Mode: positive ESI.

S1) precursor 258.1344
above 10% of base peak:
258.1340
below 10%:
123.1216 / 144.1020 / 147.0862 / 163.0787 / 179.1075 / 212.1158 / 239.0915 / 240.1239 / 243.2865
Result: Precursor loses H2O to 240.1239. RT = 84 s

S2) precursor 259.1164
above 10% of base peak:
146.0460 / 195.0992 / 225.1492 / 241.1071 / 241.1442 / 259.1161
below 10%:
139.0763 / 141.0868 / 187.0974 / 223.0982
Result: Precursor loses H2O to 241.1071, CH2O2 + H2O to 195.0992. RT = 124 s

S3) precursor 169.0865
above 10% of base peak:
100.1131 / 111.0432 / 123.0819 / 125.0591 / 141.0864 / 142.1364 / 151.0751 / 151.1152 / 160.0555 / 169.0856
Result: C9H13O3+; most likely C9H12O3 as [M+H]+. No structure assigned. RT = 149 s

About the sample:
Source given for the study: Homo sapiens
MS platform: maXis
Preparation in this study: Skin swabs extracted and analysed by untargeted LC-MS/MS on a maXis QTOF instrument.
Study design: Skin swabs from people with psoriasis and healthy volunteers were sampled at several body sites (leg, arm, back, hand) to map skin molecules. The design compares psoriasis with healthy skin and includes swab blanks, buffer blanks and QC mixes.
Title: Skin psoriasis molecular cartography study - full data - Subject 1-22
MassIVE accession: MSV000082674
